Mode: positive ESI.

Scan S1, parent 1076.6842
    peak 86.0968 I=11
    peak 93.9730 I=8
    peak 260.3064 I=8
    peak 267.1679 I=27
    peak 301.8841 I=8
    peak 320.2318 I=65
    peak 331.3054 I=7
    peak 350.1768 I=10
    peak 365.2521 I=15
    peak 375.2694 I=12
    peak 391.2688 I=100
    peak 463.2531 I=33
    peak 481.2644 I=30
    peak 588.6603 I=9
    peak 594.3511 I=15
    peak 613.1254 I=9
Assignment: [M+Na]+ of C53H95N7O14; a weak lead is CCC(C)CCCCCCCCC(O)CC(=O)NC(CCC(=O)O)C(=O)NC(CC(C)C)C(=O)NC(CC(C)C)C(=O)NC(C(=O)NC(CC(=O)O)C(=O)NC(CC(C)C)C(=O)NC(CC(C)C)C(=O)O)C(C)C or something close to it. This ion alone may not settle the call. Estimated probability 0.52. tR 10.9 min.
Peaks: 86.0968 C5H12N+; 320.2318 C16H31N3NaO2+

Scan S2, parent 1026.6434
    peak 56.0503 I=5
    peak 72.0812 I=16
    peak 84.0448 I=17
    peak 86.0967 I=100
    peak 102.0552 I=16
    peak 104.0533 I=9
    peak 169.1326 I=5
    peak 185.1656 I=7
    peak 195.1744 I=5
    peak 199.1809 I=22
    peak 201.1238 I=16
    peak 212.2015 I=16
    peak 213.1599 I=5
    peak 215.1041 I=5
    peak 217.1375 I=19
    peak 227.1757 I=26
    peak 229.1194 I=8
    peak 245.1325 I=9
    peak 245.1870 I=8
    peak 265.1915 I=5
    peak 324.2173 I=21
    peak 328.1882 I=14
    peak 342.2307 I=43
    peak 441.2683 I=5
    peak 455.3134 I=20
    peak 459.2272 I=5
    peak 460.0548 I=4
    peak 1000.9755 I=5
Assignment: No annotation. tR 11.0 min.

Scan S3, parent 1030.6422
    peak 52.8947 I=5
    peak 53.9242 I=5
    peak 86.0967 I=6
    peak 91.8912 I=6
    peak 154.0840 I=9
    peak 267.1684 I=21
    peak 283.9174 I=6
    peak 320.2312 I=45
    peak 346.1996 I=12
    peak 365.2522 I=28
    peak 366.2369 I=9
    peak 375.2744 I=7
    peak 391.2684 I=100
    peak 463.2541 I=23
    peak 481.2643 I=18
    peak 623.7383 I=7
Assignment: Ion C51H89N7NaO13+, likely [M+Na]+ of C51H89N7O13; structure open. Estimated probability 0.92. tR 11.0 min.
Peaks: 86.0967 C5H12N+; 267.1684 C12H24N2NaO3+
Ranked candidates for C51H89N7O13 [M+Na]+: Surfactin A, CC(C)CCCCCCCC1CC(=O)NC(CCC(=O)O)C(=O)NC(CC(C)C)C(=O)NC(CC(C)C)C(=O)NC(C(C)C)C(=O)NC(CC(=O)O)C(=O)NC(CC(C)C)C(=O)NC(CC(C)C)C(=O)O1 19%; CCC(C)C1NC(=O)C(CC(C)C)NC(=O)C(CC(=O)O)NC(=O)C(C(C)C)NC(=O)C(CC(C)C)NC(=O)C(CC(C)C)NC(=O)C(CCC(=O)O)NC(=O)CC(CCCCCCCC(C)C)OC1=O 9%; CCC(C)CCCCCCC1CC(=O)NC(CCC(=O)O)C(=O)NC(CC(C)C)C(=O)NC(CC(C)C)C(=O)NC(C(C)C)C(=O)NC(CC(=O)O)C(=O)NC(CC(C)C)C(=O)NC(CC(C)C)C(=O)O1 9%; CCC(C)CCCCCCC1CC(=O)NC(CCC(=O)O)C(=O)NC(CC(C)C)C(=O)NC(CC(C)C)C(=O)NC(C(C)C)C(=O)NC(CC(=O)O)C(=O)NC(CC(C)C)C(=O)NC(C(C)CC)C(=O)O1 7%; Gageostatin C, CCC(C)CC(C)CCCC=CC(=O)NC(CCC(=O)O)C(=O)NC(CC(C)C)C(=O)NC(CC(C)C)C(=O)NC(C(=O)NC(CC(=O)O)C(=O)NC(CC(C)C)C(=O)NC(CC(C)C)C(=O)O)C(C)C 4%; not listed 52%

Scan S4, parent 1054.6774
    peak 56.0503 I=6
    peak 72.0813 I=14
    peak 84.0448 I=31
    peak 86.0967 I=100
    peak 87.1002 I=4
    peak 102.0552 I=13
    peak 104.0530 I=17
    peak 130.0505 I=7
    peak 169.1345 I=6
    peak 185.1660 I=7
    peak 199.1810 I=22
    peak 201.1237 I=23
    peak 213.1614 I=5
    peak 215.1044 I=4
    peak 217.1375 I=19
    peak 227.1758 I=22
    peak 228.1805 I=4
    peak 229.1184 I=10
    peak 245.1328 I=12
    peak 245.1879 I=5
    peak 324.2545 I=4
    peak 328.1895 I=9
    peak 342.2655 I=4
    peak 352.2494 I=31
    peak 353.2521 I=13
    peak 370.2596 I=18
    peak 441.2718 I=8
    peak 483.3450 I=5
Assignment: Unknown. tR 11.2 min.

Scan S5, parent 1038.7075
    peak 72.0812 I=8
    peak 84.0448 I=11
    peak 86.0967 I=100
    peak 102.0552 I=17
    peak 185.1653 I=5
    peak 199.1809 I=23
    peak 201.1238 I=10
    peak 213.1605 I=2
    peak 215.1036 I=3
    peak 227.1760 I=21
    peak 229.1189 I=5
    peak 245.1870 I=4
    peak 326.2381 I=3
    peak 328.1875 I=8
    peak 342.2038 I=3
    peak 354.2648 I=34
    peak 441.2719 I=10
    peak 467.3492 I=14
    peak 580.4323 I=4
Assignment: [M+H]+ of C53H95N7O13; a weak lead is CC(C)CCCCCCCCCCCC(=O)NC(CCC(=O)O)C(=O)NC(CC(C)C)C(=O)NC(CC(C)C)C(=O)NC(C(=O)NC(CC(=O)O)C(=O)NC(CC(C)C)C(=O)NC(CC(C)C)C(=O)O)C(C)C or something close to it. Likely class: Carboxylic acids and derivatives. Estimated probability 0.51. tR 11.2 min.
Peaks: 72.0812 C4H10N+; 84.0448 C4H6NO+; 86.0967 C5H12N+; 102.0552 C4H8NO2+; 185.1653 C10H21N2O+; 199.1809 C11H23N2O+; 201.1238 C9H17N2O3+; 227.1760 C12H23N2O2+; 229.1189 C10H17N2O4+; 245.1870 C12H25N2O3+; 328.1875 C15H26N3O5+; 354.2648 C20H36NO4+
Ranked candidates for C53H95N7O13 [M+H]+: CC(C)CCCCCCCCCCCC(=O)NC(CCC(=O)O)C(=O)NC(CC(C)C)C(=O)NC(CC(C)C)C(=O)NC(C(=O)NC(CC(=O)O)C(=O)NC(CC(C)C)C(=O)NC(CC(C)C)C(=O)O)C(C)C 24%; CCCCCCCCCCCCCCC(=O)NC(CCC(=O)O)C(=O)NC(CC(C)C)C(=O)NC(CC(C)C)C(=O)NC(C(=O)NC(CC(=O)O)C(=O)NC(CC(C)C)C(=O)NC(CC(C)C)C(=O)O)C(C)C (in silico) 3%; not listed 73%

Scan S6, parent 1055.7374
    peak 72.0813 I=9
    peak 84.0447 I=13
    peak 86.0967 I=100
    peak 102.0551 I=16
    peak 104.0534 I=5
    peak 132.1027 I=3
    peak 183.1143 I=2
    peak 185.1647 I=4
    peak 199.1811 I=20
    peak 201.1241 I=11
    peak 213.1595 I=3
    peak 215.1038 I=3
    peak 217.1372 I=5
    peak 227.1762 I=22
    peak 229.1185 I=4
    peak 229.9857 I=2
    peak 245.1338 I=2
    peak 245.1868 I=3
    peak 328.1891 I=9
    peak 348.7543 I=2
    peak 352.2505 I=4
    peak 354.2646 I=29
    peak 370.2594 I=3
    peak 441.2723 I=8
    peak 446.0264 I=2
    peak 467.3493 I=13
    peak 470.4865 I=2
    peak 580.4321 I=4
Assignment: Ion formula probably C53H99N8O13+. Estimated probability 0.54. tR 11.2 min.
Peaks: 72.0813 C4H10N+; 84.0447 C4H6NO+; 86.0967 C5H12N+; 102.0551 C4H8NO2+; 185.1647 C10H21N2O+; 199.1811 C11H23N2O+; 201.1241 C9H17N2O3+; 227.1762 C12H23N2O2+; 229.1185 C10H17N2O4+; 328.1891 C16H22N7O+; 352.2505 C21H30N5+; 354.2646 C20H36NO4+
Ranked candidates for C53H95N7O13 [M+NH4]+: CC(C)CCCCCCCCCCCC(=O)NC(CCC(=O)O)C(=O)NC(CC(C)C)C(=O)NC(CC(C)C)C(=O)NC(C(=O)NC(CC(=O)O)C(=O)NC(CC(C)C)C(=O)NC(CC(C)C)C(=O)O)C(C)C 38%; not listed 62%

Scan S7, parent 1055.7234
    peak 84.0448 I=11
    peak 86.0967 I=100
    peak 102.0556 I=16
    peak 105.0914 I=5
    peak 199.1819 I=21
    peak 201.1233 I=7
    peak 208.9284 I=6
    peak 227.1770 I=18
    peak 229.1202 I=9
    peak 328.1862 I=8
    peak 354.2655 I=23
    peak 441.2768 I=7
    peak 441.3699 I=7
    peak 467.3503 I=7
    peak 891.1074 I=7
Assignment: Ion C53H97N8O13+, likely [M+NH4]+ of C53H93N7O13; structure open. The selected precursor is its M+2 isotope peak. Estimated probability 0.74. tR 11.3 min.

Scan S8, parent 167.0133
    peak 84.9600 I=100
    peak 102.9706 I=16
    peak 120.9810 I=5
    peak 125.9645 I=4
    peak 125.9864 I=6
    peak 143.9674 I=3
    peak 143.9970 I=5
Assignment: Likely inorganic or metal-containing ion. Estimated probability 0.80. tR 14.8 min.

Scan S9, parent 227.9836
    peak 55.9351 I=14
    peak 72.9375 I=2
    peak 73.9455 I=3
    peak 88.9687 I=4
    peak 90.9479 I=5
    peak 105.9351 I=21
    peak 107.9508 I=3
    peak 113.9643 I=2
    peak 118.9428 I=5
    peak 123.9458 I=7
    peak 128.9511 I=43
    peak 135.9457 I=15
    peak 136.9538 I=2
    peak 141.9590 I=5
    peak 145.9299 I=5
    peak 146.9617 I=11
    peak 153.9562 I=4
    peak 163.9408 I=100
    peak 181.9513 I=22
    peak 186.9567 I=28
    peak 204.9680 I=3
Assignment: Likely inorganic or metal-containing ion. Estimated probability 0.80. tR 15.0 min.

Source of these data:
Source given for the study: AH 48
Instrument: Q Exactive
Title: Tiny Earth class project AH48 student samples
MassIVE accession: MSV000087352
